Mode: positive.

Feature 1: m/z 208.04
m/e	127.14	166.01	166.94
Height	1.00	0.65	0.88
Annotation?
Reads as inorganic or metal-containing ion. This scan alone may not settle the call. It comes off at 25.2 min.

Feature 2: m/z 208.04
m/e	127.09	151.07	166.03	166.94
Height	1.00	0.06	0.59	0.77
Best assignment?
Reads as inorganic or metal-containing ion. This scan alone may not settle the call. It comes off at 25.2 min.

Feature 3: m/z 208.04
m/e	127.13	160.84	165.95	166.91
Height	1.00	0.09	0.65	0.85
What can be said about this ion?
Reads as inorganic or metal-containing ion. This scan alone may not settle the call. It comes off at 25.0 min.

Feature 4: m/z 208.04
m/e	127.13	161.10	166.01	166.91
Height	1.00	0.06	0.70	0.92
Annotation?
Reads as inorganic or metal-containing ion. This scan alone may not settle the call. It comes off at 25.1 min.

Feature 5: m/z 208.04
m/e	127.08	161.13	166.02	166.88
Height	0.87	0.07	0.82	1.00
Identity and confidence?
Reads as inorganic or metal-containing ion. This scan alone may not settle the call. It comes off at 24.9 min.

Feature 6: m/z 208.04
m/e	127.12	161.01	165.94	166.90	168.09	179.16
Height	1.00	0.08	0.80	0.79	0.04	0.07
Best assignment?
Reads as inorganic or metal-containing ion. This scan alone may not settle the call. It comes off at 25.1 min.

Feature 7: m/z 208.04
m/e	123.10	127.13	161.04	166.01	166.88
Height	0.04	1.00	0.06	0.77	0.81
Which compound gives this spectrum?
Reads as inorganic or metal-containing ion. This scan alone may not settle the call. It comes off at 25.0 min.

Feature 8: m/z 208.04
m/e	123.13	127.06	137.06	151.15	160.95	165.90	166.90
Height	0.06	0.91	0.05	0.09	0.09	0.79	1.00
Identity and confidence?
Reads as inorganic or metal-containing ion. This scan alone may not settle the call. It comes off at 24.9 min.

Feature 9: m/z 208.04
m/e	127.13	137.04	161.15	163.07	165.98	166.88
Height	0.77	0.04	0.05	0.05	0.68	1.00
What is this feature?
Reads as inorganic or metal-containing ion. This scan alone may not settle the call. It comes off at 24.9 min.

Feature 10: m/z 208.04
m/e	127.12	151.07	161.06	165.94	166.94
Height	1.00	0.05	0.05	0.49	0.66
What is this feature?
Reads as inorganic or metal-containing ion. It comes off at 25.3 min.

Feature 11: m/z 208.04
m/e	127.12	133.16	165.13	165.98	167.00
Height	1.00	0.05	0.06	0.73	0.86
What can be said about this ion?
Reads as inorganic or metal-containing ion. This scan alone may not settle the call. It comes off at 25.3 min.

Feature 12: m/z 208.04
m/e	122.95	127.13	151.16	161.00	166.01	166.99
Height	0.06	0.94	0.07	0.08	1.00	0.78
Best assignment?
Reads as inorganic or metal-containing ion. This scan alone may not settle the call. It comes off at 25.1 min.

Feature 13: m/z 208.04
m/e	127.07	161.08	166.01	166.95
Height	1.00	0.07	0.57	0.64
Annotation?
Reads as inorganic or metal-containing ion. This scan alone may not settle the call. It comes off at 25.3 min.

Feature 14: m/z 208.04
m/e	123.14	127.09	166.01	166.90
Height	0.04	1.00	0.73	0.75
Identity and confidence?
Reads as inorganic or metal-containing ion. This scan alone may not settle the call. It comes off at 25.1 min.

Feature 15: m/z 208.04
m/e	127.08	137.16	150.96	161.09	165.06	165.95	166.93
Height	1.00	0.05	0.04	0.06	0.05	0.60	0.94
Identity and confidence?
Reads as inorganic or metal-containing ion. This scan alone may not settle the call. It comes off at 25.0 min.

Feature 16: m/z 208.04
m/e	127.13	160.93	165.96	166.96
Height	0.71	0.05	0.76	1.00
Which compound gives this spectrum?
Reads as inorganic or metal-containing ion. This scan alone may not settle the call. It comes off at 24.8 min.

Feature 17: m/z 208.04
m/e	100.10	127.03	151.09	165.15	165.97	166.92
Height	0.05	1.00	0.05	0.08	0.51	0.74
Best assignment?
Reads as inorganic or metal-containing ion. This scan alone may not settle the call. It comes off at 25.3 min.

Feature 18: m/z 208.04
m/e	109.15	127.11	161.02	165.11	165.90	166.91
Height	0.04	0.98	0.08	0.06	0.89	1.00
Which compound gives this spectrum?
Reads as inorganic or metal-containing ion. This scan alone may not settle the call. It comes off at 25.1 min.

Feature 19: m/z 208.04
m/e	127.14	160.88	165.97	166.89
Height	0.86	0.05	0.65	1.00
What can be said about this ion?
Reads as inorganic or metal-containing ion. This scan alone may not settle the call. It comes off at 25.0 min.

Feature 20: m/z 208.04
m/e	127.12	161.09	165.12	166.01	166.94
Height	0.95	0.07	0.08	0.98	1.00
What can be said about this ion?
Reads as inorganic or metal-containing ion. This scan alone may not settle the call. It comes off at 25.0 min.

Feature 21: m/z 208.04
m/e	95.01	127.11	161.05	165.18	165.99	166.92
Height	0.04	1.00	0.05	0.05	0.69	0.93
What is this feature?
Reads as inorganic or metal-containing ion. This scan alone may not settle the call. It comes off at 24.9 min.

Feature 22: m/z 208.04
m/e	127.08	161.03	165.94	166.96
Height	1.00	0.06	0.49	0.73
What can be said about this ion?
Reads as inorganic or metal-containing ion. This scan alone may not settle the call. It comes off at 25.2 min.

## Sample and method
Organism or sample type: Thalassiosira pseudonana
Acquired on: Thermo Scientific LTQ FT Ultra
Extract: 90:10 water:acetonitrile
Method: reverse phase LC, LTQ FT Ultra, ESI positive
Project: MetaboLights MTBLS144 - GNPS Dissolved organic matter produced by Thalassiosira pseudonana
